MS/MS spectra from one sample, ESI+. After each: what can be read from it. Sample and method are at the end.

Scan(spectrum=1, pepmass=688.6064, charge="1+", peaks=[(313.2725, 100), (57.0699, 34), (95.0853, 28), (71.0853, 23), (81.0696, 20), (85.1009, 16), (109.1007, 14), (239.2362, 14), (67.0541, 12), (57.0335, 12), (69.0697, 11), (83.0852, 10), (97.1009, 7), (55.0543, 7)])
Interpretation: Likely formula C40H78O7 ([M+NH4]+, ion C40H82NO7+). Class: Glycerolipids. (p = 0.90). Observed at 8.9 min.
Annotated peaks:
- 55.0543 C4H7+
- 57.0335 C3H5O+
- 57.0699 C4H9+
- 67.0541 C5H7+
- 69.0697 C5H9+
- 71.0853 C5H11+
- 81.0696 C6H9+
- 83.0852 C6H11+
- 85.1009 C6H13+
- 95.0853 C7H11+
- 97.1009 C7H13+
- 109.1007 C8H13+
- 239.2362 C16H31O+
- 313.2725 C19H37O3+
Ranked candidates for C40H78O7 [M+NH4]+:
- CCCCCCCCCCCCCCCCCC(=O)OCC(O)COCC(O)COC(=O)CCCCCCCCCCCCCCC (in silico): 6%
- CCCCCCCCCCCCCCCCCC(=O)OCC(COC(=O)CCCCCCCCCCCCCCC)OCC(O)CO: 4%
- CCCCCCCCCCCCCCCCCC(=O)OCC(CO)OC(CO)COC(=O)CCCCCCCCCCCCCCC: 4%
- none of these: 86%

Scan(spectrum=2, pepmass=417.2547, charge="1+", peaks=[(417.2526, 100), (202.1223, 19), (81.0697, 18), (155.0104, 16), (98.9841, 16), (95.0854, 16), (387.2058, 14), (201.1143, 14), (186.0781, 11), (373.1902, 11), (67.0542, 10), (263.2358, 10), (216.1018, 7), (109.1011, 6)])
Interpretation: Fragments with one fitting formula: 109.1011 C8H13+, 95.0854 C7H11+, 81.0697 C6H9+, 67.0542 C5H7+. Observed at 9.0 min.

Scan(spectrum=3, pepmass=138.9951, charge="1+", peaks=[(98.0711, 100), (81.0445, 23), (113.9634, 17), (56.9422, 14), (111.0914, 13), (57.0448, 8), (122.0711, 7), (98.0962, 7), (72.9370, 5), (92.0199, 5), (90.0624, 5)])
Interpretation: Reads as inorganic or metal-containing ion. A better scan would help confirm this. (p = 0.78). Observed at 9.5 min.

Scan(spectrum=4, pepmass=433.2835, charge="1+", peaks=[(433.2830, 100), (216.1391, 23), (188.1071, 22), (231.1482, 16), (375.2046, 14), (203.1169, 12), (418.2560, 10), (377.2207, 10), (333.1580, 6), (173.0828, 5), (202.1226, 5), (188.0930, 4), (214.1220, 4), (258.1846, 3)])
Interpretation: Ion formula C28H37N2O2+; adduct and structure open. Class: Quinolines and derivatives. (p = 0.98). Observed at 9.0 min.
Annotated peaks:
- 173.0828 C11H11NO+•
- 188.1071 C12H14NO+
- 202.1226 C13H16NO+
- 203.1169 C12H15N2O+
- 214.1220 C14H16NO+
- 231.1482 C14H19N2O+
- 258.1846 C17H24NO+
- 333.1580 C21H21N2O2+
- 375.2046 C24H27N2O2+
- 377.2207 C24H29N2O2+
- 433.2830 C28H37N2O2+ precursor

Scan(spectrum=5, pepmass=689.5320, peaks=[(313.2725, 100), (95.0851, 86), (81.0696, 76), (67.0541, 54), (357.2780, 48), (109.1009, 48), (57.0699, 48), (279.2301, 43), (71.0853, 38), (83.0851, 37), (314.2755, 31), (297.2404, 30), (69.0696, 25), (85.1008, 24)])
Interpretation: Fragments with one fitting formula: 109.1009 C8H13+, 95.0851 C7H11+, 85.1008 C6H13+, 83.0851 C6H11+, 81.0696 C6H9+, 71.0853 C5H11+, 69.0696 C5H9+, 67.0541 C5H7+, 57.0699 C4H9+. Tentative formulas, best first: C42H73O7+ 0.38. Observed at 8.8 min.

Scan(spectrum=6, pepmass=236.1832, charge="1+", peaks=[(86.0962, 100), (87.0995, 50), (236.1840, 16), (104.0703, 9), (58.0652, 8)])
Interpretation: Not annotated. Observed at 9.8 min.

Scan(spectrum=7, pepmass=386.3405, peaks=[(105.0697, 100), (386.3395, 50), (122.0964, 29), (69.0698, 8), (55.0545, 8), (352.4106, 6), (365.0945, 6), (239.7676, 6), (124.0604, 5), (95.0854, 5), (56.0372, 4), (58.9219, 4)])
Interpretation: A weak lead: FA 18:1 amide of phenethylamine, C26H43NO, [M+H]+. (p = 0.51). Observed at 9.2 min.
Annotated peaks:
- 55.0545 C4H7+
- 69.0698 C5H9+
- 95.0854 C7H11+
- 105.0697 C8H9+
- 122.0964 C8H12N+
- 386.3395 C26H44NO+ precursor

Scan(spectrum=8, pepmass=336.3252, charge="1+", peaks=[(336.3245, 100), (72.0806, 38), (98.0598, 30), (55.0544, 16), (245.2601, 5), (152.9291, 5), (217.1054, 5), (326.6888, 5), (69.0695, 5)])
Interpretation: Likely formula C22H41NO ([M+H]+, ion C22H42NO+). Class: Pyrrolidines. (p = 0.95). Observed at 9.2 min.
Annotated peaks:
- 55.0544 C4H7+
- 69.0695 C5H9+
- 72.0806 C4H10N+
- 98.0598 C5H8NO+
- 336.3245 C22H42NO+ precursor

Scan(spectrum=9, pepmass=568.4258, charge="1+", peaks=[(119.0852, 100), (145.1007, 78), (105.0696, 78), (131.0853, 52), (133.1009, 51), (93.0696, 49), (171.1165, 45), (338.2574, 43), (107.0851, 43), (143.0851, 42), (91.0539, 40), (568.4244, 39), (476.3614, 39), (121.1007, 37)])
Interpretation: Fragments with one fitting formula: 171.1165 C13H15+, 145.1007 C11H13+, 143.0851 C11H11+, 133.1009 C10H13+, 131.0853 C10H11+, 121.1007 C9H13+, 119.0852 C9H11+, 107.0851 C8H11+, 105.0696 C8H9+, 93.0696 C7H9+, 91.0539 C7H7+. Possible markers: 91.0539 (benzyl or tropylium). Tentative formulas, best first: C38H54N3O+ 0.29. Observed at 9.0 min.

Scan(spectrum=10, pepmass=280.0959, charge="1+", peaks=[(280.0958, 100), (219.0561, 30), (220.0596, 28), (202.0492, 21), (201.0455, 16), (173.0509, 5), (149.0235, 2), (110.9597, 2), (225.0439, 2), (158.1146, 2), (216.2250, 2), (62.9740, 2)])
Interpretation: Likely calcium adduct ion: CaC11H18N3O3+. (p = 0.67). Observed at 9.4 min.

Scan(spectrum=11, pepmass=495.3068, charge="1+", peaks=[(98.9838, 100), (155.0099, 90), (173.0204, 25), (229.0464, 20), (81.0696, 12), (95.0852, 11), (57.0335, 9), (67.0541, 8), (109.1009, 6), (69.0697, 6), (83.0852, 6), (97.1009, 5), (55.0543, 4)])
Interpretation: Likely formula C24H47O8P ([M+H]+, ion C24H48O8P+). Class: Glycerophospholipids. (p = 0.99). Observed at 8.9 min.
Annotated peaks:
- 55.0543 C4H7+
- 57.0335 C3H5O+
- 67.0541 C5H7+
- 69.0697 C5H9+
- 81.0696 C6H9+
- 83.0852 C6H11+
- 95.0852 C7H11+
- 97.1009 C7H13+
- 98.9838 H4O4P+
- 109.1009 C8H13+
- 155.0099 C3H8O5P+
- 173.0204 C3H10O6P+
- 229.0464 C6H14O7P+

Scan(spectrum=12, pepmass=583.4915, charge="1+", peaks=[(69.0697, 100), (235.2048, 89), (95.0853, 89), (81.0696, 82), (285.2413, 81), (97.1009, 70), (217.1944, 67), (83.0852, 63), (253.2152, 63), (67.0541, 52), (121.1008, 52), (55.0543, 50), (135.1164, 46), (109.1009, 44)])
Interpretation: Tentative composition C35H67O6+. This ion alone may not settle the call. (p = 0.82). Observed at 9.1 min.
Annotated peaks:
- 55.0543 C4H7+
- 67.0541 C5H7+
- 69.0697 C5H9+
- 81.0696 C6H9+
- 83.0852 C6H11+
- 95.0853 C7H11+
- 97.1009 C7H13+
- 109.1009 C8H13+
- 121.1008 C9H13+
- 135.1164 C10H15+
- 217.1944 C16H25+
- 235.2048 C16H27O+
- 253.2152 C16H29O2+
- 285.2413 C17H33O3+

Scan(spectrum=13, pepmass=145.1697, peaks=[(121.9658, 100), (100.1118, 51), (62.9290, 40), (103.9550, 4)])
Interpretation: Likely formula C8H20N2 ([M+H]+, ion C8H21N2+). Some main peaks are unassigned, so the spectrum may be mixed. Observed at 9.3 min.

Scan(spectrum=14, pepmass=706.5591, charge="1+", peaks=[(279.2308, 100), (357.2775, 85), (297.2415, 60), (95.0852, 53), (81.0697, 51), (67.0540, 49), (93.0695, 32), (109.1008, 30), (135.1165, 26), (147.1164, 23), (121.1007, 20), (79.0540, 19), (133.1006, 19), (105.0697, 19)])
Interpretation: Tentative formulas, best first: C42H76NO7+ 0.57. If right, neutral C42H75NO7, [M+H]+. Under C42H76NO7+: peaks explained: 357.2775 C24H37O2+, 297.2415 C18H33O3+, 279.2308 C18H31O2+, 147.1164 C11H15+, 135.1165 C10H15+, 133.1006 C10H13+, 121.1007 C9H13+, 109.1008 C8H13+, 105.0697 C8H9+, 95.0852 C7H11+, 93.0695 C7H9+, 81.0697 C6H9+, 79.0540 C6H7+, 67.0540 C5H7+. Observed at 8.9 min.

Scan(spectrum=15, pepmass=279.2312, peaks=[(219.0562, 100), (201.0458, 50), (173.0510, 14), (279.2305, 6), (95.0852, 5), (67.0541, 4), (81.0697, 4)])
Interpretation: Ion formula C18H31O2+; adduct and structure open. A better scan would help confirm this. Observed at 9.2 min.

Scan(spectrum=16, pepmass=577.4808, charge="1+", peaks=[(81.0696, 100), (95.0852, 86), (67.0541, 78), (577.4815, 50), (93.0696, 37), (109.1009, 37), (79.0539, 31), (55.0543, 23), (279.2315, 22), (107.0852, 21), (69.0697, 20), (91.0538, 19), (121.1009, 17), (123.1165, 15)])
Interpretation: Tentative composition C36H65O5+. A better scan would help confirm this. (p = 0.88). Observed at 8.9 min.
Annotated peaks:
- 55.0543 C4H7+
- 67.0541 C5H7+
- 69.0697 C5H9+
- 79.0539 C6H7+
- 81.0696 C6H9+
- 91.0538 C7H7+
- 93.0696 C7H9+
- 95.0852 C7H11+
- 107.0852 C8H11+
- 109.1009 C8H13+
- 121.1009 C9H13+
- 123.1165 C9H15+
- 279.2315 C18H31O2+
- 577.4815 C36H65O5+ precursor

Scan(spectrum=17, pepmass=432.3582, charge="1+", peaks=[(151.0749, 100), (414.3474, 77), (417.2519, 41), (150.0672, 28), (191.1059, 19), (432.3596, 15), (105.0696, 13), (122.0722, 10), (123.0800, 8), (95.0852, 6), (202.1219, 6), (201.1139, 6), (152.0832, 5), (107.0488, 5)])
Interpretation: Losses from the precursor: H2O to 414.3474. Fragments with one fitting formula: 105.0696 C8H9+, 95.0852 C7H11+. Observed at 8.9 min.

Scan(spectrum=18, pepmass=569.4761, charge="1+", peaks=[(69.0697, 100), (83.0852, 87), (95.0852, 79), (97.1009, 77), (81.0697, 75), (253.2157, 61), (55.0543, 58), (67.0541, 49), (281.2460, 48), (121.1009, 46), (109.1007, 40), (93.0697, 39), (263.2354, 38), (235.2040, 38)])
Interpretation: Fragments with one fitting formula: 121.1009 C9H13+, 109.1007 C8H13+, 97.1009 C7H13+, 95.0852 C7H11+, 93.0697 C7H9+, 83.0852 C6H11+, 81.0697 C6H9+, 69.0697 C5H9+, 67.0541 C5H7+, 55.0543 C4H7+. Observed at 8.9 min.

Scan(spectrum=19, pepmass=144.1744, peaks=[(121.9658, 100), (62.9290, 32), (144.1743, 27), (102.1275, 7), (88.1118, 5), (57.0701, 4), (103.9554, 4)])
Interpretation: Tentative composition C9H22N+. Some main peaks are unassigned, so the spectrum may be mixed. Observed at 9.7 min.

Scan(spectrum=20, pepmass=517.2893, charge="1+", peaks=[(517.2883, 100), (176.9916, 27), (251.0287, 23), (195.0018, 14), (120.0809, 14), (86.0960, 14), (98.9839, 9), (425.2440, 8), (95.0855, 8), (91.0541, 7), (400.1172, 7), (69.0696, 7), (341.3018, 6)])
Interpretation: Fragments with one fitting formula: 120.0809 C8H10N+, 95.0855 C7H11+, 91.0541 C7H7+, 86.0960 C5H12N+, 69.0696 C5H9+. Possible markers: 120.0809 (phenylalanine immonium), 91.0541 (benzyl or tropylium), 86.0960 (leucine or isoleucine immonium). Observed at 8.9 min.

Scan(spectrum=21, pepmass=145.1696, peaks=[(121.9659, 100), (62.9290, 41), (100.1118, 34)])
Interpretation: Likely formula C8H20N2 ([M+H]+, ion C8H21N2+). Some main peaks are unassigned, so the spectrum may be mixed. Observed at 10.0 min.

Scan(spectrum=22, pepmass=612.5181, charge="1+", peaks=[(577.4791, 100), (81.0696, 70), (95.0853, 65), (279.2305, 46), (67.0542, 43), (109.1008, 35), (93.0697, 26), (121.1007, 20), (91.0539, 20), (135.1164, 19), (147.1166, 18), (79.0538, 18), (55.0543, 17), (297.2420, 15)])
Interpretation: Tentative composition C36H70NO6+. Observed at 8.9 min.
Annotated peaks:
- 55.0543 C4H7+
- 67.0542 C5H7+
- 79.0538 C6H7+
- 81.0696 C6H9+
- 91.0539 C7H7+
- 93.0697 C7H9+
- 95.0853 C7H11+
- 109.1008 C8H13+
- 121.1007 C9H13+
- 135.1164 C10H15+
- 147.1166 C11H15+
- 279.2305 C18H31O2+
- 297.2420 C18H33O3+
- 577.4791 C36H65O5+

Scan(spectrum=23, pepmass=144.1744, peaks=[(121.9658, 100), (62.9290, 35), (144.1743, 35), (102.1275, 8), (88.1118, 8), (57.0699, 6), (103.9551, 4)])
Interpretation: Tentative composition C9H22N+. Some main peaks are unassigned, so the spectrum may be mixed. Observed at 9.1 min.

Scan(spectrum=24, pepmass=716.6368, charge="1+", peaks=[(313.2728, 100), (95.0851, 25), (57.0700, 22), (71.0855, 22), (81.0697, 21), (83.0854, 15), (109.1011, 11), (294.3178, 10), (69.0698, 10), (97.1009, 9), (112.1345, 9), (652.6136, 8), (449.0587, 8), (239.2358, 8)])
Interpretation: Fragments with one fitting formula: 109.1011 C8H13+, 97.1009 C7H13+, 95.0851 C7H11+, 83.0854 C6H11+, 81.0697 C6H9+, 71.0855 C5H11+, 69.0698 C5H9+, 57.0700 C4H9+. Tentative formulas, best first: C42H86NO7+ 0.19. Observed at 9.1 min.

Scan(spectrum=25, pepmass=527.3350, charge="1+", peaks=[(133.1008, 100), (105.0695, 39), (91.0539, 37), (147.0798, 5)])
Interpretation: Tentative composition C32H47O6+. (p = 0.78). Observed at 9.0 min.
Annotated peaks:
- 91.0539 C7H7+
- 105.0695 C8H9+
- 133.1008 C10H13+
- 147.0798 C10H11O+

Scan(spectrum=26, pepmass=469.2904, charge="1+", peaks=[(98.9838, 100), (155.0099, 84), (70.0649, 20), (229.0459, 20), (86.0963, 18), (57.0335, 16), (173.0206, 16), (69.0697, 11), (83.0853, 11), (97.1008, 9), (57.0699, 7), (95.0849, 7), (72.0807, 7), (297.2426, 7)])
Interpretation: Fragments with one fitting formula: 97.1008 C7H13+, 95.0849 C7H11+, 86.0963 C5H12N+, 83.0853 C6H11+, 72.0807 C4H10N+, 70.0649 C4H8N+, 69.0697 C5H9+, 57.0699 C4H9+, 57.0335 C3H5O+. Possible markers: 86.0963 (leucine or isoleucine immonium), 70.0649 (proline immonium). Observed at 8.9 min.

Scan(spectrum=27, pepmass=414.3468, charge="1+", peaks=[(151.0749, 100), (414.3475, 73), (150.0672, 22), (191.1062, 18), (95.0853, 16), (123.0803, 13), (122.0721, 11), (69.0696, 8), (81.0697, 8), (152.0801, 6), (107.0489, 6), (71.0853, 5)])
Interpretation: Fragments with one fitting formula: 123.0803 C8H11O+, 107.0489 C7H7O+, 95.0853 C7H11+, 81.0697 C6H9+, 71.0853 C5H11+, 69.0696 C5H9+. Observed at 8.9 min.

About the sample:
Species: Mus musculus
Mass spectrometer: Q Exactive
Study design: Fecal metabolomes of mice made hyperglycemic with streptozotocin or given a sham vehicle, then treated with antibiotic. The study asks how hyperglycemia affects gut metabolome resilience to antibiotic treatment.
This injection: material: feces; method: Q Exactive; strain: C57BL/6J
Study: Hyperglycemic Gut Antibiotic Resilience
